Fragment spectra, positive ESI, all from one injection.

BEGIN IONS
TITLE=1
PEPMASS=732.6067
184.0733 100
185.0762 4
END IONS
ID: Ion formula probably C41H84N2O6P+. What was isolated is the M+1 isotope of that ion.

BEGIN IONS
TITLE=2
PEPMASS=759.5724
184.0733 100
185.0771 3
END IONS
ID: A weak lead: PC 34:2, C42H80NO8P, [M+H]+. What was isolated is the M+1 isotope of that ion.

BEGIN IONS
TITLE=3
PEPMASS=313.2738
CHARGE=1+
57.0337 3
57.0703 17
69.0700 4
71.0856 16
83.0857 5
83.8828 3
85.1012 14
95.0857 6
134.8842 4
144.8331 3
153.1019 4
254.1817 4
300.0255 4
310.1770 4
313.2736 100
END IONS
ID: Ion formula C19H37O3+; adduct and structure open.

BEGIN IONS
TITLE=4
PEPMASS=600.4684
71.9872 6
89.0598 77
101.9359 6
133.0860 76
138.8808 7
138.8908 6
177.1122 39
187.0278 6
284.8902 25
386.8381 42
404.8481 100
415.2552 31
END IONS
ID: Likely Polidocanol, CCCCCCCCCCCCOCCOCCOCCOCCOCCOCCOCCOCCOCCO or a close isomer (C30H62O10, [M+NH4]+). Class: Organooxygen compounds.
Candidates for C30H62O10 [M+NH4]+, with the chance of each: Polidocanol, CCCCCCCCCCCCOCCOCCOCCOCCOCCOCCOCCOCCOCCO, p=0.88; none of these, p=0.12

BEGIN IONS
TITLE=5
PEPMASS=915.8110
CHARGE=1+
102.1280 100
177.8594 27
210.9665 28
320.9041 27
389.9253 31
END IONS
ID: Ion formula probably C57H107N2O6+. Another ion of the same compound would help confirm this. Some main peaks are unassigned, so the spectrum may be mixed.

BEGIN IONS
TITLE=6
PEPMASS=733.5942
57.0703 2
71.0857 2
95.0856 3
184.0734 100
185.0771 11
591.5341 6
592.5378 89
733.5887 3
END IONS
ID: [M+H]+ of PC O-33:1, C41H82NO7P. What was isolated is the M+1 isotope of that ion.

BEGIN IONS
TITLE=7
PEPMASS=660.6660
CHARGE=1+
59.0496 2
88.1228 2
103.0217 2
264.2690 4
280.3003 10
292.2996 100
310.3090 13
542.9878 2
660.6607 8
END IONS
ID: Probably Cer 44:1;O2, C44H87NO3, as [M+H-H2O]+.

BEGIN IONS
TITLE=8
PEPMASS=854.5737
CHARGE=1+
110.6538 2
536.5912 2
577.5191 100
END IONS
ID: Likely formula C43H81O13P ([M+NH4]+, ion C43H85NO13P+).

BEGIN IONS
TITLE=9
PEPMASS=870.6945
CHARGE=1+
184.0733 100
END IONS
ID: Likely formula C50H96NO8P ([M+H]+, ion C50H97NO8P+). Class: Glycerophospholipids.

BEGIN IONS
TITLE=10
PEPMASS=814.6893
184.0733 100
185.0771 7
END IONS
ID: [M+H]+ of SM 42:2;O2, C47H93N2O6P. What was isolated is the M+1 isotope of that ion.

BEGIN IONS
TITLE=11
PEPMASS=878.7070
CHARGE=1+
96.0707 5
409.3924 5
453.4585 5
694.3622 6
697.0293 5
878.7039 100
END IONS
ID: Ion formula C50H97NNaO9+; adduct and structure open. Another ion of the same compound would help confirm this.

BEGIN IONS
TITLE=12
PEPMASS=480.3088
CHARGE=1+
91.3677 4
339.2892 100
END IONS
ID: Ion formula C23H47NO7P+; adduct and structure open. Class: Glycerophospholipids.

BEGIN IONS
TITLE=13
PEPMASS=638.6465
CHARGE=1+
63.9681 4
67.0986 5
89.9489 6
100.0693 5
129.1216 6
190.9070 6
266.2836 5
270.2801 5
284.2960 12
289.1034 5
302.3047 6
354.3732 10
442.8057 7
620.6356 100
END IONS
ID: Probably Cer 41:0;O2, C41H83NO3, as [M+H]+.

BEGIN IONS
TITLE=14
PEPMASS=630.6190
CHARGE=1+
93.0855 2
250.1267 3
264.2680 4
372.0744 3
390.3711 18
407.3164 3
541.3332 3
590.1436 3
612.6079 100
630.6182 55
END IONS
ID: Candidate ion formulas, none certain: C42H80NO2+, score 0.91. Losses from the precursor: H2O to 612.6079.

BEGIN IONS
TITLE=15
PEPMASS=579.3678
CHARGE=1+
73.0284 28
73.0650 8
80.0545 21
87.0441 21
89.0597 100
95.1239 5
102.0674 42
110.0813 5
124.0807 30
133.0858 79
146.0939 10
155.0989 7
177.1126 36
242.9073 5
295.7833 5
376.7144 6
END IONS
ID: By mass alone: 133.0858 C6H13O3+, 89.0597 C4H9O2+, 87.0441 C4H7O2+, 73.0650 C4H9O+, 73.0284 C3H5O2+. Possible markers: 133.0858 (polyethylene glycol unit), 89.0597 (polyethylene glycol unit).

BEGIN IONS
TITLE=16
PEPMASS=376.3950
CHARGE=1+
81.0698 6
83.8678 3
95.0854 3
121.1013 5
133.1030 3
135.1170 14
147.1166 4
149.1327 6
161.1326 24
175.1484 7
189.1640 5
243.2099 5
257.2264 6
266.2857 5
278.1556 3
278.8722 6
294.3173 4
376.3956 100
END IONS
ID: Candidate ion formulas, none certain: C26H50N+, score 0.56. By mass alone: 161.1326 C12H17+, 149.1327 C11H17+, 135.1170 C10H15+, 121.1013 C9H13+, 81.0698 C6H9+.

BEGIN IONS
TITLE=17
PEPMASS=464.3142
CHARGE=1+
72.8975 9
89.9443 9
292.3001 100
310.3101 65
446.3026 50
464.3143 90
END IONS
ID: Probably LPE O-18:2, C23H46NO6P, as [M+H]+.

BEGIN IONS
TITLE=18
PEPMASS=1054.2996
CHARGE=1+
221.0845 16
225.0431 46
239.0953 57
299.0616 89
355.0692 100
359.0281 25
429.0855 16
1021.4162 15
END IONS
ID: Reads as siloxane background ion.

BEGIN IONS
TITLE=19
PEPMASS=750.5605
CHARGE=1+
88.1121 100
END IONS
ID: Candidate ion formulas, none certain: C54H72NO+, score 0.08. By mass alone: 88.1121 C5H14N+.

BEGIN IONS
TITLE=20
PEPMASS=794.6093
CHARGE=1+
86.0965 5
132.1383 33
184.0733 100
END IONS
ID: Likely formula C46H84NO7P ([M+H]+, ion C46H85NO7P+). Class: Glycerophospholipids.

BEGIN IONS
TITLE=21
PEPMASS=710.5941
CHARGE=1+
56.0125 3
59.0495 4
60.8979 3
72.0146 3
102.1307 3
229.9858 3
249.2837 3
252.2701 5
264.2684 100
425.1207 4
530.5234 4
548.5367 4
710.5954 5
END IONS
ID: A weak lead: HexCer 36:1;O2, C42H81NO8, [M+H-H2O]+. Another ion of the same compound would help confirm this.

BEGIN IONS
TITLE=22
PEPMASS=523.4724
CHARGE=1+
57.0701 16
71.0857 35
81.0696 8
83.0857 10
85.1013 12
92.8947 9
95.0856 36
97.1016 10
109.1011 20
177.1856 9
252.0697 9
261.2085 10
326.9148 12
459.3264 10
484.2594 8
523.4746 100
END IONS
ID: Ion formula probably C33H63O4+.

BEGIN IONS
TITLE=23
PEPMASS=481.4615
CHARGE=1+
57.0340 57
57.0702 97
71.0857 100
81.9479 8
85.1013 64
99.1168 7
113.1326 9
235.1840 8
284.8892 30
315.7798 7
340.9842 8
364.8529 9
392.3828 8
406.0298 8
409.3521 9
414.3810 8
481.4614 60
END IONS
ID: Candidate ion formulas, none certain: C31H61O3+, score 0.81. If right, neutral C31H60O3, [M+H]+. By mass alone: 113.1326 C8H17+, 85.1013 C6H13+, 71.0857 C5H11+, 57.0702 C4H9+, 57.0340 C3H5O+.

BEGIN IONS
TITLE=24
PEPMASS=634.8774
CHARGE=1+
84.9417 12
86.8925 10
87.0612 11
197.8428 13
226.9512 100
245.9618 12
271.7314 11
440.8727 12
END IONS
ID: Reads as inorganic or metal-containing ion.

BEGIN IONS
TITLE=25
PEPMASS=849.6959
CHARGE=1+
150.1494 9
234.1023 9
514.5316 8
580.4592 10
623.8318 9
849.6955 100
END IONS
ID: Ion formula C53H94NaO6+; adduct and structure open. Another ion of the same compound would help confirm this.

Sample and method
Source: Homo sapiens
MS platform: Thermo Q Exactive Orbitrap
Sample: material: prostate cancer cells; extract: butanol-methanol 1:1; genotype: wild type control; strain: 22Rv1; condition: 22rv1_CTL; chromatography: Reversed phase; Acquity CSH C18 (100 x 2.1mm, 1.7um)
Dataset: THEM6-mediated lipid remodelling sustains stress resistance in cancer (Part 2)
